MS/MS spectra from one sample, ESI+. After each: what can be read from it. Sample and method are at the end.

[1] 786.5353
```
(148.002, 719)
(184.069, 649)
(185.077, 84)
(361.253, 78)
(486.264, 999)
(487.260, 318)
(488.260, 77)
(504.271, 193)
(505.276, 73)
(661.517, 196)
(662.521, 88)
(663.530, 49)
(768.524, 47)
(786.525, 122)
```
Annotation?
Ion formula probably C44H77NNaO7S+. Another ion of the same compound would help confirm this. (p = 0.63). tR 463 s.
Peak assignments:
185.077 C7H14NaO4+
486.264 C26H41NNaO4S+
504.271 C26H43NNaO5S+
768.524 C44H75NNaO6S+ (H2O lost)
786.525 C44H77NNaO7S+ precursor

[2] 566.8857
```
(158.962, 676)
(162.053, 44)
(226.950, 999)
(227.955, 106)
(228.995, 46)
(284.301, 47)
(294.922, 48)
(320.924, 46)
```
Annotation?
Likely inorganic or metal-containing ion. (p = 0.80). tR 575 s.

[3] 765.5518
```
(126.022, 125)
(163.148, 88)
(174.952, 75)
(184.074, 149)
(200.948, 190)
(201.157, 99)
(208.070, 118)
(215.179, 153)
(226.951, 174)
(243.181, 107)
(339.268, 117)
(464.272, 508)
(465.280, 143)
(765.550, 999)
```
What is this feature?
Probably SM 38:6;O3, C43H77N2O7P, as [M+H]+. A better scan would help confirm this. (p = 0.76). tR 508 s.
Peak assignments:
163.148 C12H19+
174.952 C3N2O5P+
215.179 C16H23+
765.550 C43H78N2O7P+ precursor

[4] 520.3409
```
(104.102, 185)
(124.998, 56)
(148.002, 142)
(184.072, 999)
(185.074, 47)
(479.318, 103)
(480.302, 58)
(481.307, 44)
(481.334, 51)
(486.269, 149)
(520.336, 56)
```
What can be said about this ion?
A weak lead: LPC 18:2, C26H50NO7P, [M+H]+. (p = 0.56). tR 346 s.
Peak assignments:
124.998 C2H6O4P+
184.072 C5H15NO4P+
520.336 C26H51NO7P+ precursor

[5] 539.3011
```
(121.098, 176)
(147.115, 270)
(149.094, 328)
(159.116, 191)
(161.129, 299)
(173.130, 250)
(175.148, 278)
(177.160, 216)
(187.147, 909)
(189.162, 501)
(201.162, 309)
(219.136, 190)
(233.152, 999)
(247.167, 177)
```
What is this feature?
Ion C27H48NaO7S+, likely [M+Na]+ of C27H48O7S; structure open. A better scan would help confirm this. (p = 0.91). tR 297 s.
Peak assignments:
149.094 C8H14NaO+
159.116 C12H15+
175.148 C13H19+

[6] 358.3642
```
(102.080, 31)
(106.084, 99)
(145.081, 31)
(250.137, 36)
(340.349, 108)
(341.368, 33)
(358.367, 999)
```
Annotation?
The ion is C22H48NO2+. A better scan would help confirm this. tR 367 s.

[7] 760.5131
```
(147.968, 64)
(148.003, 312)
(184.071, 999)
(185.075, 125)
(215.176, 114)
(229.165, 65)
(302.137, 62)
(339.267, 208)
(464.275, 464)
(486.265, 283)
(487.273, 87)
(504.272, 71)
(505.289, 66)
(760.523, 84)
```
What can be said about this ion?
Ion formula probably C40H75NO10P+. A better scan would help confirm this. tR 446 s.

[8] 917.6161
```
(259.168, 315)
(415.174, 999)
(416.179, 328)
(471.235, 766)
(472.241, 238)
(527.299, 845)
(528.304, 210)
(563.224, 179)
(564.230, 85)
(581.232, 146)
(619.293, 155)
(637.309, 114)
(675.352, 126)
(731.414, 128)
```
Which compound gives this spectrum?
[M+H]+ of C56H84O10, probably CC(C)(C)c1cc(CCC(=O)OCC(CO)(COC(=O)CCc2cc(C(C)(C)C)c(O)c(C(C)(C)C)c2)COC(=O)CCc2cc(C(C)(C)C)c(O)c(C(C)(C)C)c2)cc(C(C)(C)C)c1O. (p = 0.71). tR 516 s.
Candidates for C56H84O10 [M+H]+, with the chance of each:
CC(C)(C)c1cc(CCC(=O)OCC(CO)(COC(=O)CCc2cc(C(C)(C)C)c(O)c(C(C)(C)C)c2)COC(=O)CCc2cc(C(C)(C)C)c(O)c(C(C)(C)C)c2)cc(C(C)(C)C)c1O, p=71%
not listed, p=29%
Peak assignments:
259.168 C17H23O2+
415.174 C23H27O7+
527.299 C31H43O7+
563.224 C32H35O9+
581.232 C32H37O10+
619.293 C36H43O9+
675.352 C40H51O9+
731.414 C44H59O9+ (C12H26O lost)

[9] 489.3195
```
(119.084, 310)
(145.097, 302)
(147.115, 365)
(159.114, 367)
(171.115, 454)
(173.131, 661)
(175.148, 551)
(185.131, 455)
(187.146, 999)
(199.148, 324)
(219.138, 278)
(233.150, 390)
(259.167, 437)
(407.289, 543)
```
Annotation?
Ion C29H45O6+, likely [M+H]+ of C29H44O6; structure open. (p = 0.75). tR 299 s.
Candidates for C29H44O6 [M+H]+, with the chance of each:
CC1(C)CCC2(C(=O)O)CCC3=C(CCC4C3(C)CCC3C4(C)CC(O)C(O)C3(C)C(=O)O)C2C1, p=16%
not listed, p=84%
Peak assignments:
119.084 C9H11+
171.115 C13H15+
173.131 C13H17+
175.148 C13H19+
185.131 C14H17+
187.146 C14H19+
199.148 C15H19+
219.138 C14H19O2+
259.167 C17H23O2+

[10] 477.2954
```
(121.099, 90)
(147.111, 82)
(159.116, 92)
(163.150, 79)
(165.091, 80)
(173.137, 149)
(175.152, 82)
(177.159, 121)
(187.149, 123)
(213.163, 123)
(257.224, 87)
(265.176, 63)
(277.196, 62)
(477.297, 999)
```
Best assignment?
The ion is C29H42NaO4+. Another ion of the same compound would help confirm this. tR 374 s.

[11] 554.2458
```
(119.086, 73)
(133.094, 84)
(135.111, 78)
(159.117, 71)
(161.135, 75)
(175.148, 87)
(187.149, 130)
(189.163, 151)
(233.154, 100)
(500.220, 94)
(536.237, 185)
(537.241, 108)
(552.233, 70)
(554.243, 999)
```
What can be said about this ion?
Ion formula probably C29H36N3O8+. A better scan would help confirm this. (p = 0.75). tR 259 s.
Peak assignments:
119.086 C9H11+
159.117 C12H15+
175.148 C13H19+
187.149 C14H19+
189.163 C14H21+
233.154 C15H21O2+
500.220 C29H30N3O5+ (3 H2O lost)
536.237 C29H34N3O7+ (H2O lost)
554.243 C29H36N3O8+ precursor

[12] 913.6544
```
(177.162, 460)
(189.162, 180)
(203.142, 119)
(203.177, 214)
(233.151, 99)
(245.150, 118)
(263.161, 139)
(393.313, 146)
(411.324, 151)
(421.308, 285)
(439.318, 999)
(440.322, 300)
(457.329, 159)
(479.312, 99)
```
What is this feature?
Ion formula probably C58H89O8+. (p = 0.87). tR 364 s.
Peak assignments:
177.162 C13H21+
189.162 C14H21+
203.142 C14H19O+
233.151 C15H21O2+
393.313 C28H41O+
411.324 C28H43O2+
421.308 C29H41O2+
439.318 C29H43O3+
457.329 C29H45O4+
479.312 C31H43O4+

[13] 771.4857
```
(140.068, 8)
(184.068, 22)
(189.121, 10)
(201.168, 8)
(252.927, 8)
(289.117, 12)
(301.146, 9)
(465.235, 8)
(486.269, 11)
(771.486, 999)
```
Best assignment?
A weak lead: PS 34:5, C40H68NO10P, [M+NH4]+. A better scan would help confirm this. (p = 0.69). tR 387 s.

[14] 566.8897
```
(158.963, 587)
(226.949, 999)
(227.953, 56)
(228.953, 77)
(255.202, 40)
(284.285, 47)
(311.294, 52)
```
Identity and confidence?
Likely inorganic or metal-containing ion. (p = 0.80). tR 570 s.

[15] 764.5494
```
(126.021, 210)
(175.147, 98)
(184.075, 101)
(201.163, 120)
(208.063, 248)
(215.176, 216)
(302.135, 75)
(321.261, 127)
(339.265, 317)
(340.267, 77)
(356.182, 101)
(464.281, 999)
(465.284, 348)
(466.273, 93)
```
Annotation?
[M+H]+ of C44H77NO7S; a weak lead is CCCCCCCCC=CCCCCCCCC(=O)OC1CCC2(C)C(CCC3C2CC(O)C2(C)C(C(C)CCC(=O)NCCS(=O)(=O)O)CCC32)C1 or something close to it. Likely class: Steroids and steroid derivatives. (p = 0.52). tR 395 s.
Candidates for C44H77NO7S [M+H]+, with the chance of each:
CCCCCCCCC=CCCCCCCCC(=O)OC1CCC2(C)C(CCC3C2CC(O)C2(C)C(C(C)CCC(=O)NCCS(=O)(=O)O)CCC32)C1, p=40%
CCCCCCCCC=CCCCCCCCC(=O)OC1CC2C(CCC3CC(O)CCC32C)C2CCC(C(C)CCC(=O)NCCS(=O)(=O)O)C12C (in silico), p=3%
not listed, p=57%
Peak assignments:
126.021 C2H8NO3S+
175.147 C13H19+
184.075 C12H10NO+
201.163 C15H21+
208.063 C7H14NO4S+
339.265 C24H35O+
464.281 C26H42NO4S+

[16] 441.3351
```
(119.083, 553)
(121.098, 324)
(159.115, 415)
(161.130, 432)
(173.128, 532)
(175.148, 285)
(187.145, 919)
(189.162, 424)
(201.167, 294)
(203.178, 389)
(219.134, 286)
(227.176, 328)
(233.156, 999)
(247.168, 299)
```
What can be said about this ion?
Unknown. tR 336 s.

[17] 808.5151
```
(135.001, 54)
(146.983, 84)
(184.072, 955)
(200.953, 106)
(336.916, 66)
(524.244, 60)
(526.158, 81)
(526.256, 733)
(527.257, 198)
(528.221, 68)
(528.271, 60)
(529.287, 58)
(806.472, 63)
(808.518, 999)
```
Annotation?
A weak lead: PC 36:7;O2, C44H74NO10P, [M+H]+. A better scan would help confirm this. (p = 0.57). tR 497 s.
Peak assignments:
146.983 C4H4O4P+
184.072 C5H15NO4P+
526.256 C26H41NO8P+
528.271 C26H43NO8P+
808.518 C44H75NO10P+ precursor

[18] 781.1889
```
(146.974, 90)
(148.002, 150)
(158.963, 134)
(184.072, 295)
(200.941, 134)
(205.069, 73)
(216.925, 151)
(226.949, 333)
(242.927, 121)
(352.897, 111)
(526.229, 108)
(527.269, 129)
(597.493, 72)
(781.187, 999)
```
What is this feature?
Likely siloxane background ion. A better scan would help confirm this. (p = 0.93). tR 537 s.

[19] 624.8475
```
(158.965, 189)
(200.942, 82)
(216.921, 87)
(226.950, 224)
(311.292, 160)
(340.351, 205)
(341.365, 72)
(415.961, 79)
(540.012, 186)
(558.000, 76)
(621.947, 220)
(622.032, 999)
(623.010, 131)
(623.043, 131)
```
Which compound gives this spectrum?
Likely inorganic or metal-containing ion. A better scan would help confirm this. (p = 0.78). tR 559 s.

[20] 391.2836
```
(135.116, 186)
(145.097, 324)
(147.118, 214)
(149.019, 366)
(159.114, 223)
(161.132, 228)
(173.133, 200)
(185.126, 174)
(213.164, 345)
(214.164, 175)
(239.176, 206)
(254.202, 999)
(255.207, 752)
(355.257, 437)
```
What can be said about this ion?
The ion is C24H39O4+. A better scan would help confirm this. tR 307 s.

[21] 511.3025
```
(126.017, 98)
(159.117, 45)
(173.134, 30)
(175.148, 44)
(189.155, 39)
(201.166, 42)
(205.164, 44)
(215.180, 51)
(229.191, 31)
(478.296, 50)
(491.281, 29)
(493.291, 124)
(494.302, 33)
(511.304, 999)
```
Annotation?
Ion formula probably C29H44NaO6+. (p = 0.54). tR 298 s.
Peak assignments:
159.117 C12H15+
175.148 C13H19+
215.180 C16H23+
493.291 C29H42NaO5+ (H2O lost)
511.304 C29H44NaO6+ precursor

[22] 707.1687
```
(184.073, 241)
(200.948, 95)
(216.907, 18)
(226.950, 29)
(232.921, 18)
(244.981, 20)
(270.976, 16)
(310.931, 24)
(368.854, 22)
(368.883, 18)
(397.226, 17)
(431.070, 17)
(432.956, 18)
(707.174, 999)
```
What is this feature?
Likely siloxane background ion. A better scan would help confirm this. (p = 0.93). tR 513 s.

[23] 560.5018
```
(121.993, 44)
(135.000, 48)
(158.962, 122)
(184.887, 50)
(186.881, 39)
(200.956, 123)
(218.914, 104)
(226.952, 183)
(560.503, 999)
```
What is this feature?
Likely inorganic or metal-containing ion. A better scan would help confirm this. (p = 0.78). tR 563 s.

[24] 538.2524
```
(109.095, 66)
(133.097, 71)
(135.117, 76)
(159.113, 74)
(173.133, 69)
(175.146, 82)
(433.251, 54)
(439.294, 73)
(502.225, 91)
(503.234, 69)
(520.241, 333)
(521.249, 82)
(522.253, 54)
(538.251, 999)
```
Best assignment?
Losses from the precursor: H2O to 520.241. Fragments with one fitting formula: 135.117 C10H15+. tR 288 s.

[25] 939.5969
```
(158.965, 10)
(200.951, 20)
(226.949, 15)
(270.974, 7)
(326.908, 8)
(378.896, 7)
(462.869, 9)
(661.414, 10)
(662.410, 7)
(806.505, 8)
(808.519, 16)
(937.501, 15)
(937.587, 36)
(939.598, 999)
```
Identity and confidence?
Ion formula probably C51H88O13P+. A better scan would help confirm this. tR 517 s.

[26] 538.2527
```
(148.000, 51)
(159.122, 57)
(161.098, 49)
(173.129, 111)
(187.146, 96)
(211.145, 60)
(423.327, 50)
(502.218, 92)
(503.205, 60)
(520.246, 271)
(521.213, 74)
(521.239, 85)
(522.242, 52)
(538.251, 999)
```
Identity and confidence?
Losses from the precursor: H2O to 520.246. Fragments with one fitting formula: 159.122 C6H15N4O+. tR 289 s.

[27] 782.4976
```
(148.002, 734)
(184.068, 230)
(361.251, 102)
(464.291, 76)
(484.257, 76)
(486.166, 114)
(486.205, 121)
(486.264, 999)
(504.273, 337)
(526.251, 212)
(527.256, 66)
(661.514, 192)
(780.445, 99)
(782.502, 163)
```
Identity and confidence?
Ion formula probably C40H74NNaO10P+. Likely class: Glycerophospholipids. Another ion of the same compound would help confirm this. (p = 0.82). tR 441 s.
Peak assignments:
526.251 C24H42NNaO8P+
661.514 C37H74O7P+ (C3NNaO3 lost)
782.502 C40H74NNaO10P+ precursor

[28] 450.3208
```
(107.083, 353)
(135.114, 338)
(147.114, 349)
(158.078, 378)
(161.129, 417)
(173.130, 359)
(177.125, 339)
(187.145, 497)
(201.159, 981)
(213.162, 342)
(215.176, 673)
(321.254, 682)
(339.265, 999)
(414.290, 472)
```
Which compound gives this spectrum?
The ion is C26H44NO5+. A better scan would help confirm this. Much of the strong signal is not assigned to this ion. tR 283 s.

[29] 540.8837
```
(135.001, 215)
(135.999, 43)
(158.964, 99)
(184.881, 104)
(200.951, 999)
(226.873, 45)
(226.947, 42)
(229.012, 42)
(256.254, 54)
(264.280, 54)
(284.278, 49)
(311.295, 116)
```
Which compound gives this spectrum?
Likely inorganic or metal-containing ion. A better scan would help confirm this. (p = 0.74). tR 536 s.

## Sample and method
Source given for the study: animalia
Mass spectrometer: maXis
Preparation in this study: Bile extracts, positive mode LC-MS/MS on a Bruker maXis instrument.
Method: positive mode LC-MS/MS, maXis
Material: bile
Project: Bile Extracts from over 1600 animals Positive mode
